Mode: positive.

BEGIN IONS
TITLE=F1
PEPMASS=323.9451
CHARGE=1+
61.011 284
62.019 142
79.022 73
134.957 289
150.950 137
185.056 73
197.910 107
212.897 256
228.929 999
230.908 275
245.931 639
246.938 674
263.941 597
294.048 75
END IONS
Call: Reads as inorganic or metal-containing ion. (p = 0.80). Elutes at 1.0 min.

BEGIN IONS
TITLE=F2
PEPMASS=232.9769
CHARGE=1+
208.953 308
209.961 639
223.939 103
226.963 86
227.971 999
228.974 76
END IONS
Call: Reads as inorganic or metal-containing ion. (p = 0.65). Elutes at 1.3 min.

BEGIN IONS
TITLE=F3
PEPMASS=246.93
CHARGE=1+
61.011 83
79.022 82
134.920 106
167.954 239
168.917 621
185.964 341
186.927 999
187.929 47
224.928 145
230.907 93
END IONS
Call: Reads as inorganic or metal-containing ion. (p = 0.80). Elutes at 1.8 min.

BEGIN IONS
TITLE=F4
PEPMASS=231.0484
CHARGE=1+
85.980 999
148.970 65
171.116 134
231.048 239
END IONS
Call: Reads as inorganic or metal-containing ion. (p = 0.80). Elutes at 2.4 min.

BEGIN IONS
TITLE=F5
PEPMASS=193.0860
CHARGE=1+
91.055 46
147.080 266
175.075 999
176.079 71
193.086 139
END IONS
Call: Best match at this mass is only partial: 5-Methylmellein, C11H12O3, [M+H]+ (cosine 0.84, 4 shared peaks). Elutes at 2.6 min.

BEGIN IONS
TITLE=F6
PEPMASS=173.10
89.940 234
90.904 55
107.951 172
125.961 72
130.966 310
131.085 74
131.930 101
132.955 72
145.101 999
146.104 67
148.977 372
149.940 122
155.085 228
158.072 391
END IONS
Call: No confident match or formula. Elutes at 2.8 min.

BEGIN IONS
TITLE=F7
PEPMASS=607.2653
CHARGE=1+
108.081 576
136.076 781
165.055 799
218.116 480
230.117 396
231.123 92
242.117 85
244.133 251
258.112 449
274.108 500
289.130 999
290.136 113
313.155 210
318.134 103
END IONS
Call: Fragments with one fitting formula: 136.076 C8H10NO+, 108.081 C7H10N+. Elutes at 3.1 min.

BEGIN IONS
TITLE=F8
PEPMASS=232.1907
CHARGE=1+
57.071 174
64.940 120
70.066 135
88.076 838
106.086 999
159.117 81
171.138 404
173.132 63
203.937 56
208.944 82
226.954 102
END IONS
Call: Fragments with one fitting formula: 106.086 C4H12NO2+, 88.076 C4H10NO+, 70.066 C4H8N+. Elutes at 3.1 min.

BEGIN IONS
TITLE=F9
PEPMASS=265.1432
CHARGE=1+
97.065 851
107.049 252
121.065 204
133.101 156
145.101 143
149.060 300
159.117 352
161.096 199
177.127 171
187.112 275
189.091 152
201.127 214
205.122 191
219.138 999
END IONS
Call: Fragments with one fitting formula: 145.101 C11H13+, 121.065 C8H9O+, 107.049 C7H7O+, 97.065 C6H9O+. Elutes at 3.2 min.

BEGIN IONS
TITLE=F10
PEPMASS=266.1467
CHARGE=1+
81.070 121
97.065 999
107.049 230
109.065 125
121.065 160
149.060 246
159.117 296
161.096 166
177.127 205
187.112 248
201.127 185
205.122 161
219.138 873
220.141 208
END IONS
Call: Fragments with one fitting formula: 109.065 C7H9O+, 97.065 C6H9O+, 81.070 C6H9+. Elutes at 3.2 min.

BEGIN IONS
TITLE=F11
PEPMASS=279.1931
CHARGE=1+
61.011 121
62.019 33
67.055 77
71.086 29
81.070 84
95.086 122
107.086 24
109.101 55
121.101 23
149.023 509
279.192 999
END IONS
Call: Fragments with one fitting formula: 109.101 C8H13+, 95.086 C7H11+, 81.070 C6H9+, 71.086 C5H11+, 67.055 C5H7+. Elutes at 3.3 min.

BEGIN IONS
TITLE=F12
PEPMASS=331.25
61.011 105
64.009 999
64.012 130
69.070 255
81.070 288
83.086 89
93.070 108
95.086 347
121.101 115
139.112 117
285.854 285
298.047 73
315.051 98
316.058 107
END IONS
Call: Fragments with one fitting formula: 139.112 C9H15O+, 95.086 C7H11+, 93.070 C7H9+, 83.086 C6H11+, 81.070 C6H9+, 69.070 C5H9+. Elutes at 3.5 min.

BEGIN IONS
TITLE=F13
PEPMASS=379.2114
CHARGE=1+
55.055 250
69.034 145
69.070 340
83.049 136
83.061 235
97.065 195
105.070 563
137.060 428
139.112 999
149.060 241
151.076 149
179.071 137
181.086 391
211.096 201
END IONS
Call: Fragments with one fitting formula: 139.112 C9H15O+, 105.070 C8H9+, 97.065 C6H9O+, 83.061 C4H7N2+, 83.049 C5H7O+, 69.070 C5H9+, 69.034 C4H5O+. Elutes at 4.0 min.

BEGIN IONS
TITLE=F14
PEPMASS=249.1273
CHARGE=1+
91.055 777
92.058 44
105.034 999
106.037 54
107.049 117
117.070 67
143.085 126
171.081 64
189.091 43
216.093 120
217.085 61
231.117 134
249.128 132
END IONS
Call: Fragments with one fitting formula: 143.085 C11H11+, 117.070 C9H9+, 91.055 C7H7+. Elutes at 4.1 min.

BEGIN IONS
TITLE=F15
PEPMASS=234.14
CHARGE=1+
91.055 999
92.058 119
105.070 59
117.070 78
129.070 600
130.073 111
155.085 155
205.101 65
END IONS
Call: Fragments with one fitting formula: 155.085 C12H11+. Elutes at 4.2 min.

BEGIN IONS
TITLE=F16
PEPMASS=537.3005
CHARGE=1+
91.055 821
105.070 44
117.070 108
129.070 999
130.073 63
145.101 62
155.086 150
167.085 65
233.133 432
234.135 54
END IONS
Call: Fragments with one fitting formula: 155.086 C12H11+, 129.070 C10H9+, 117.070 C9H9+, 91.055 C7H7+. Elutes at 4.2 min.

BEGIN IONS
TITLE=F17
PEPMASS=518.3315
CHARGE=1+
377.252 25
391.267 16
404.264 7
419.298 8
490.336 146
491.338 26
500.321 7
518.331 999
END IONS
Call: No confident match or formula. Elutes at 4.3 min.

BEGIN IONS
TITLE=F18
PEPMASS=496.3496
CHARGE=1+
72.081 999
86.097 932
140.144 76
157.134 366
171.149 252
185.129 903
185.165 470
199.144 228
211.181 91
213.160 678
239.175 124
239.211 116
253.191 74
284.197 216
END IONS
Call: Fragments with one fitting formula: 171.149 C9H19N2O+, 157.134 C8H17N2O+, 140.144 C9H18N+, 86.097 C5H12N+, 72.081 C4H10N+. Elutes at 4.3 min.

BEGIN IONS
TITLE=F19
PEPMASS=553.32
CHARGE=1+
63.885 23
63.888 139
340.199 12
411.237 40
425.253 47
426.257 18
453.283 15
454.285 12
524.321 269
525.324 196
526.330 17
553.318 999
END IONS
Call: Best ion formula, uncertain: C28H43N5NaO5+. What was isolated is the M+1 isotope of that ion. (p = 0.67). Elutes at 4.5 min.

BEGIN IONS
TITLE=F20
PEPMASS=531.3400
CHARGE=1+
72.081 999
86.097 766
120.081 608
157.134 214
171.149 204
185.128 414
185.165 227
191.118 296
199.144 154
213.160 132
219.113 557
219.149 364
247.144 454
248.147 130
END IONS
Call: Fragments with one fitting formula: 157.134 C8H17N2O+, 120.081 C8H10N+, 86.097 C5H12N+, 72.081 C4H10N+. Elutes at 4.5 min.

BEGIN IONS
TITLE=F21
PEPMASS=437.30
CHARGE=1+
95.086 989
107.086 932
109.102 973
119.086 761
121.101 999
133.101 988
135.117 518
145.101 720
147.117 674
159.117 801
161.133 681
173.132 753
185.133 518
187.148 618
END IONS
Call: Fragments with one fitting formula: 173.132 C13H17+, 161.133 C12H17+, 159.117 C12H15+, 145.101 C11H13+, 119.086 C9H11+, 109.102 C8H13+, 107.086 C8H11+, 95.086 C7H11+. Elutes at 4.5 min.

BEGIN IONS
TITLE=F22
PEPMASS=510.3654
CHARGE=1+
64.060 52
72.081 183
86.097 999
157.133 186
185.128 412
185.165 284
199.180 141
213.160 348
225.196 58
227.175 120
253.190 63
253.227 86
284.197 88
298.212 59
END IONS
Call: Fragments with one fitting formula: 157.133 C8H17N2O+, 86.097 C5H12N+, 72.081 C4H10N+. Elutes at 4.6 min.

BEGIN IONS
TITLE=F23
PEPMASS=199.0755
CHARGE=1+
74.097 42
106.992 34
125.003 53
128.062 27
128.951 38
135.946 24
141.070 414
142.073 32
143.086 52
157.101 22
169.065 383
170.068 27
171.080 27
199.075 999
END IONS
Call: Fragments with one fitting formula: 143.086 C11H11+, 141.070 C11H9+, 74.097 C4H12N+. Elutes at 4.6 min.

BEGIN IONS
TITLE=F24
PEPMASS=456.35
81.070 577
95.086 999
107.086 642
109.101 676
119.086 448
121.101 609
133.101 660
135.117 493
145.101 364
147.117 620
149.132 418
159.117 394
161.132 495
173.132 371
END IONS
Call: Fragments with one fitting formula: 173.132 C13H17+, 159.117 C12H15+, 145.101 C11H13+, 119.086 C9H11+, 109.101 C8H13+, 107.086 C8H11+, 95.086 C7H11+, 81.070 C6H9+. Elutes at 4.7 min.

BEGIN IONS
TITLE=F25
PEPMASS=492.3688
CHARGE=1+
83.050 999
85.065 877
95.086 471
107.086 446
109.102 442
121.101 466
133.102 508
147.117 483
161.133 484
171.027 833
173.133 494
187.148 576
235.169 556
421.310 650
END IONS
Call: Fragments with one fitting formula: 173.133 C13H17+, 161.133 C12H17+, 109.102 C8H13+, 107.086 C8H11+, 95.086 C7H11+, 85.065 C5H9O+, 83.050 C5H7O+. Elutes at 4.8 min.

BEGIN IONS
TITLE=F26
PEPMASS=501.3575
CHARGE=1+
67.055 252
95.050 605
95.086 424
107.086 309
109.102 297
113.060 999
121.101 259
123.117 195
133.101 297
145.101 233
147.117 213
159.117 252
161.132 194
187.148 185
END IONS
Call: Fragments with one fitting formula: 161.132 C12H17+, 159.117 C12H15+, 145.101 C11H13+, 113.060 C6H9O2+, 109.102 C8H13+, 107.086 C8H11+, 95.086 C7H11+, 95.050 C6H7O+, 67.055 C5H7+. Elutes at 5.2 min.

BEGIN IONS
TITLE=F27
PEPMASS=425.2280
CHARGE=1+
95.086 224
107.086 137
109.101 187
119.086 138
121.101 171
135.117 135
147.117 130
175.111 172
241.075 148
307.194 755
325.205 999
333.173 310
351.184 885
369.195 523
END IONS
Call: Fragments with one fitting formula: 119.086 C9H11+, 109.101 C8H13+, 107.086 C8H11+, 95.086 C7H11+. Elutes at 5.2 min.

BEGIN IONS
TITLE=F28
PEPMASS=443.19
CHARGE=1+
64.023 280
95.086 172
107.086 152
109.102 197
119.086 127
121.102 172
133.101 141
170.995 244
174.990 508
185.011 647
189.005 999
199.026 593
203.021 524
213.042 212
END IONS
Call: Fragments with one fitting formula: 119.086 C9H11+, 109.102 C8H13+, 107.086 C8H11+, 95.086 C7H11+. Elutes at 5.2 min.

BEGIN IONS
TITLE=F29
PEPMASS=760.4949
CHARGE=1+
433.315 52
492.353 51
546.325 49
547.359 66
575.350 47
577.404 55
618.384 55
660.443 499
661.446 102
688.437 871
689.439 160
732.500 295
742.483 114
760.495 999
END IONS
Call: No confident match or formula. Elutes at 5.4 min.

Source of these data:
Sample origin: Euphorbiaceae
Mass spectrometer: Q-Exactive Plus
Preparation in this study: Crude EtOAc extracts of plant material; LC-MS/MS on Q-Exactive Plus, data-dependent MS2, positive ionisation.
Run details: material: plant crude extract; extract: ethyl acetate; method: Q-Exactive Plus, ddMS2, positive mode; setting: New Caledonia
Project: New Caledonian Euphorbiaceae part2
MassIVE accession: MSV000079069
